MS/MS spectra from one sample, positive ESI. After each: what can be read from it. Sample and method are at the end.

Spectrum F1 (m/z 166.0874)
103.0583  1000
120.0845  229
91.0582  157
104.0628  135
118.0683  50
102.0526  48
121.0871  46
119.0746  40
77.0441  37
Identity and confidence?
Tentative composition C9H12NO2+. Much of the strong signal is not assigned to this ion. Retention 1.0 min.

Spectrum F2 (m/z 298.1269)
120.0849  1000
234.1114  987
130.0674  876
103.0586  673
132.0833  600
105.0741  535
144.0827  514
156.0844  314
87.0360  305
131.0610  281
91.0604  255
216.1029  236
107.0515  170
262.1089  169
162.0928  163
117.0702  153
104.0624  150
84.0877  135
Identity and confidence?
The ion is C14H20NO6+. A better scan would help confirm this. Much of the strong signal is not assigned to this ion. Retention 1.0 min.

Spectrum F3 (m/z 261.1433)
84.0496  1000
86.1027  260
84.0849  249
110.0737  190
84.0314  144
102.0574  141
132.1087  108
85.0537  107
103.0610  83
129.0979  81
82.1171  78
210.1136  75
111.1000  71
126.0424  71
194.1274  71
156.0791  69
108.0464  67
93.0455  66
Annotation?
The ion is C11H21N2O5+. A better scan would help confirm this. Much of the strong signal is not assigned to this ion. Retention 1.2 min.

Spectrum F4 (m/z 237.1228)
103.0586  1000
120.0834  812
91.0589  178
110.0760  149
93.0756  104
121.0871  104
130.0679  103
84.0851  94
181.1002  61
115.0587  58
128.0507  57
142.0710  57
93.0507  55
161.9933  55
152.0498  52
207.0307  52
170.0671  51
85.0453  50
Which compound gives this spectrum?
C12H17N2O3+; most likely C12H16N2O3 as [M+H]+. No structure assigned. Much of the strong signal is not assigned to this ion. Retention 1.3 min.

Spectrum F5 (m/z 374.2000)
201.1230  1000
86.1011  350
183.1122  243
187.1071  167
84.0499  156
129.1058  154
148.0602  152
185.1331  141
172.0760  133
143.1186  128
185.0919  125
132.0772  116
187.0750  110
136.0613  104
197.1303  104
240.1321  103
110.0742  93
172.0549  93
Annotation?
Small ions: 143.1186 C7H15N2O+. Formula: undetermined. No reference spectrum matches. Retention 1.3 min.

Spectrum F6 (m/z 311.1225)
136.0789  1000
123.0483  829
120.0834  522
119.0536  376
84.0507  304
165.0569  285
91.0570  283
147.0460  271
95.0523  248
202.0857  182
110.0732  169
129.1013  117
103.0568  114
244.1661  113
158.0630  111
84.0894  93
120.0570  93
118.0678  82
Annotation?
C14H19N2O6+; most likely C14H18N2O6 as [M+H]+. No structure assigned. Much of the strong signal is not assigned to this ion. Retention 1.4 min.

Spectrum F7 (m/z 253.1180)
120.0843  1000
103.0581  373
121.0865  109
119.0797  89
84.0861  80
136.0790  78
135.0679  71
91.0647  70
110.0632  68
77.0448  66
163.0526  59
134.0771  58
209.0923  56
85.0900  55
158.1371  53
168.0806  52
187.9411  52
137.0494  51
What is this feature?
The ion is C12H17N2O4+. Much of the strong signal is not assigned to this ion. Retention 1.6 min.

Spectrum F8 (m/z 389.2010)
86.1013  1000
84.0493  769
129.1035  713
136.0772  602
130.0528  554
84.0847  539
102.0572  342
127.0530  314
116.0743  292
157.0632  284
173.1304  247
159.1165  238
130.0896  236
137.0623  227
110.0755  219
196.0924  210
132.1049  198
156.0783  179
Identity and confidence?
Small ions: 159.1165 C12H15+. Formula: undetermined. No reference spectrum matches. Retention 1.7 min.

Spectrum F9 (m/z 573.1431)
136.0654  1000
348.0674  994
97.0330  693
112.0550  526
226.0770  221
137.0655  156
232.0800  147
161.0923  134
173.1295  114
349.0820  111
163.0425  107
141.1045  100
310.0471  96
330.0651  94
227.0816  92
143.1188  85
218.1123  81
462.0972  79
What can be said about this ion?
[M+H]+ of C19H25N8O11P; a weak lead is Nc1ccn(C2OC(COP(=O)(O)OCC3OC(n4cnc5c(N)ncnc54)C(O)C3O)C(O)C2O)c(=O)n1 or something close to it. Retention 1.7 min.

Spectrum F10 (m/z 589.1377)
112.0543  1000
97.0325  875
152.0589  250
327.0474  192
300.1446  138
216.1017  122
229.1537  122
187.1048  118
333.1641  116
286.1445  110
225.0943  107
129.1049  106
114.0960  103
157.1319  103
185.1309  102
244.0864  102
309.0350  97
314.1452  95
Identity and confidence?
Tentative composition C19H26N8O12P+. Much of the strong signal is not assigned to this ion. Retention 1.7 min.

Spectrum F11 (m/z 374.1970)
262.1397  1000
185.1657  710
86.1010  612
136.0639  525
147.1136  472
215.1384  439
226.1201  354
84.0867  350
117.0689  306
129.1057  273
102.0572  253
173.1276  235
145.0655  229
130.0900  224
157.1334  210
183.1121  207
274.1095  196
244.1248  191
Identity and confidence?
Formula: undetermined. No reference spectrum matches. Retention 1.7 min.

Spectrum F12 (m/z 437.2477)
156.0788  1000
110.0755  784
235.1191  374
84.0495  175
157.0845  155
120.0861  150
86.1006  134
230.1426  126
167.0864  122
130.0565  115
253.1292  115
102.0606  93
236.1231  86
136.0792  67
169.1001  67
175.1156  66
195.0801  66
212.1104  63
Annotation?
Tentative composition C20H33N6O5+. Retention 1.9 min.
Fragment ions: 253.1292 C11H17N4O3+; 235.1191 C11H15N4O2+; 230.1426 C14H18N2O+•; 195.0801 C14H11O+; 167.0864 C13H11+

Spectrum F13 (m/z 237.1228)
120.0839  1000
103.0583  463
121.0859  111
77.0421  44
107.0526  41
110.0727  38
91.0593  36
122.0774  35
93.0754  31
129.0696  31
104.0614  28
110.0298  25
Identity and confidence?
C12H17N2O3+; most likely C12H16N2O3 as [M+H]+. No structure assigned. Much of the strong signal is not assigned to this ion. Retention 2.1 min.

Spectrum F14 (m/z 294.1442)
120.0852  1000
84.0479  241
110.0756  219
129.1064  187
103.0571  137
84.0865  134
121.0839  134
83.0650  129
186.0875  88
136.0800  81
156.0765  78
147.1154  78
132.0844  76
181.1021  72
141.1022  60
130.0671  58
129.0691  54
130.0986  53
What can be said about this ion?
The ion is C14H20N3O4+. A better scan would help confirm this. Much of the strong signal is not assigned to this ion. Retention 2.1 min.

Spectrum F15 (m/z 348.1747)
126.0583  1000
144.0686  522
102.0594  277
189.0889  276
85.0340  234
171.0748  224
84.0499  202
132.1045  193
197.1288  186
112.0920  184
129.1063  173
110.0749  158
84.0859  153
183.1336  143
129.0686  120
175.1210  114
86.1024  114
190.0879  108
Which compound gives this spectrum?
The ion is C14H26N3O7+. A better scan would help confirm this. Much of the strong signal is not assigned to this ion. Retention 2.1 min.

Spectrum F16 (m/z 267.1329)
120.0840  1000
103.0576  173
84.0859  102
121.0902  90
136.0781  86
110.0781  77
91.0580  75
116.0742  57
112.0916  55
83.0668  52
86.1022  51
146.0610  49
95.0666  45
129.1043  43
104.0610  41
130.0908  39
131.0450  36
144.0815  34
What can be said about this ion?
Tentative composition C13H19N2O4+. A better scan would help confirm this. Much of the strong signal is not assigned to this ion. Retention 2.1 min.

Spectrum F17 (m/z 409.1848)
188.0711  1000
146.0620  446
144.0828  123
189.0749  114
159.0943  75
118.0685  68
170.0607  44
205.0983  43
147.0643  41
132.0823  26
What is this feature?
C22H25N4O4+; most likely C22H24N4O4 as [M+H]+. No structure assigned. A better scan would help confirm this. Retention 2.2 min.
Fragment ions: 205.0983 C11H13N2O2+; 188.0711 C11H10NO2+; 170.0607 C11H8NO+

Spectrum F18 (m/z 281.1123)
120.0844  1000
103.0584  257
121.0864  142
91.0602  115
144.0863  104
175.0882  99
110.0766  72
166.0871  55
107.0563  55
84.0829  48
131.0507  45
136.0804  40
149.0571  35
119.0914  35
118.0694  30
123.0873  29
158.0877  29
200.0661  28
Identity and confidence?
C13H17N2O5+; most likely C13H16N2O5 as [M+H]+. No structure assigned. Much of the strong signal is not assigned to this ion. Retention 2.2 min.

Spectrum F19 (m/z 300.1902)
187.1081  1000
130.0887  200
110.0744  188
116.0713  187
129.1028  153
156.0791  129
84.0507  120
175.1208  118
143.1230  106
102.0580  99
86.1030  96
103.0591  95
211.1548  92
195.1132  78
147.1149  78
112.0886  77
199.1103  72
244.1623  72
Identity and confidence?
Tentative composition C14H26N3O4+. A better scan would help confirm this. Retention 2.2 min.
Fragment ions: 195.1132 C10H15N2O2+; 187.1081 C8H15N2O3+; 129.1028 C6H13N2O+; 116.0713 C5H10NO2+
Possible structures for C14H25N3O4 [M+H]+ (probability): Leu-Pro-Ala, CC(C)CC(N)C(=O)N1CCCC1C(=O)NC(C)C(=O)O (0.14); Ile-Ala-Pro, CCC(C)C(N)C(=O)NC(C)C(=O)N1CCCC1C(=O)O (0.06); Ile-Pro-Ala, CCC(C)C(N)C(=O)N1CCCC1C(=O)NC(C)C(=O)O (0.05); something else (0.75)

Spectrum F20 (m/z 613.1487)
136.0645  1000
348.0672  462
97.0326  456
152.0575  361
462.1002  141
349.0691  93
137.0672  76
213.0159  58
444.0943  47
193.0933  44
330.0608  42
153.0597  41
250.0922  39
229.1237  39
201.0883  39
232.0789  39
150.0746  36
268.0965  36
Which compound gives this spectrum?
C20H26N10O11P+; most likely C20H25N10O11P as [M+H]+. No structure assigned. Retention 2.3 min.
Fragment ions: 444.0943 C16H15N9O5P+; 213.0159 C5H10O7P+; 193.0933 C5H13N4O4+
Possible structures for C20H25N10O11P [M+H]+ (probability): Nc1nc2c(ncn2C2OC(CO)C(OP(=O)(O)OCC3OC(n4cnc5c(N)ncnc54)C(O)C3O)C2O)c(=O)[nH]1 (0.14); Nc1nc2c(ncn2C2OC(CO)C(O)C2OP(=O)(O)OCC2OC(n3cnc4c(N)ncnc43)C(O)C2O)c(=O)[nH]1 (0.10); Nc1nc2c(ncn2C2OC(COP(=O)(O)OC3C(CO)OC(n4cnc5c(N)ncnc54)C3O)C(O)C2O)c(=O)[nH]1 (0.08); something else (0.68)

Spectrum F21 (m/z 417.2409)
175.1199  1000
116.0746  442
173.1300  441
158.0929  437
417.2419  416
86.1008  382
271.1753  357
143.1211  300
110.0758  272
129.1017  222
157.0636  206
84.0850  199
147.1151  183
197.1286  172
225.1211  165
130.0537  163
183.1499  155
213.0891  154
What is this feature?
The ion is C17H33N6O6+. A better scan would help confirm this. Retention 2.3 min.

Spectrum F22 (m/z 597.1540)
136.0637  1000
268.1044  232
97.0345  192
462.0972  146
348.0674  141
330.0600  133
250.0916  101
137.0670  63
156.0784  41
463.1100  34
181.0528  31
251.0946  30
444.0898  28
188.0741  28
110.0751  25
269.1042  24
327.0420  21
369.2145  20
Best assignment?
C20H26N10O10P+; most likely C20H25N10O10P as [M+H]+. No structure assigned. A better scan would help confirm this. Retention 2.3 min.
Fragment ions: 156.0784 C4H15NO3P+
Possible structures for C20H25N10O10P [M+H]+ (probability): Nc1ncnc2c1ncn2C1OC(COP(=O)(O)OC2C(CO)OC(n3cnc4c(N)ncnc43)C2O)C(O)C1O (0.15); Nc1ncnc2c1ncn2C1OC(COP(=O)(O)OC2C(O)C(CO)OC2n2cnc3c(N)ncnc32)C(O)C1O (0.12); Nc1ncnc2c1ncn2C1OC(CO)C(OP(=O)(O)OC2C(CO)OC(n3cnc4c(N)ncnc43)C2O)C1O (0.03); something else (0.70)

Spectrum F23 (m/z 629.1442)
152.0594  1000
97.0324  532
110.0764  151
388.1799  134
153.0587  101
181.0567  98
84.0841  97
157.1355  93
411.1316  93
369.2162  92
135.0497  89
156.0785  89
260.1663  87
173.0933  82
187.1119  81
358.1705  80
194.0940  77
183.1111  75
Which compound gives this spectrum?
Tentative composition C20H26N10O12P+. A better scan would help confirm this. Retention 2.3 min.
Fragment ions: 369.2162 C18H25N8O+; 194.0940 C7H17NO3P+; 156.0785 C4H15NO3P+
Possible structures for C20H25N10O12P [M+H]+ (probability): Nc1nc2c(ncn2C2OC(COP(=O)(O)OC3C(CO)OC(n4cnc5c(=O)[nH]c(N)nc54)C3O)C(O)C2O)c(=O)[nH]1 (0.22); Nc1nc2c(ncn2C2OC(COP(=O)(O)OC3C(O)C(CO)OC3n3cnc4c(=O)[nH]c(N)nc43)C(O)C2O)c(=O)[nH]1 (0.06); Nc1nc2c(ncn2C2OC(COP(=O)(O)OCC3OC(n4cnc5c(=O)[nH]c(N)nc54)C(O)C3O)C(O)C2O)c(=O)[nH]1 (0.03); Nc1nc2c(ncn2C2OC(C(O)P(=O)(O)OC3C(CO)OC(n4cnc5c(=O)[nH]c(N)nc54)C3O)C(O)C2O)c(=O)[nH]1 (0.03); something else (0.66)

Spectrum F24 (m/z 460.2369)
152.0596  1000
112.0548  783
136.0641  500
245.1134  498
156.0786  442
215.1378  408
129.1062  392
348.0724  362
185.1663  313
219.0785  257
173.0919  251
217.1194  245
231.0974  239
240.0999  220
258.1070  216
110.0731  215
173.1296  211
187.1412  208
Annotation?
Small ions: 173.0919 C7H13N2O3+. Formula: undetermined. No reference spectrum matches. Retention 2.4 min.

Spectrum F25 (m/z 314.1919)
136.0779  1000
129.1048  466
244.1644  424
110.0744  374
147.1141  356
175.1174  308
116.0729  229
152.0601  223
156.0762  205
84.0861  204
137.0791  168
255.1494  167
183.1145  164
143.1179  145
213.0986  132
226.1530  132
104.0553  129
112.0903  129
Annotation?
Formula: undetermined. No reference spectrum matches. Retention 2.4 min.

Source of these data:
Source: Mus musculus
Mass spectrometer: maXis 4G
Preparation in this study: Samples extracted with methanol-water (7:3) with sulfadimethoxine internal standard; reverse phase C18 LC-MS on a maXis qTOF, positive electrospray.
Sample: extract: methanol-water (7:3); material: duodenum; treatment: taurocholic acid gavage
Title: Bile acids gavage experiment
Keywords: bile acids, mice
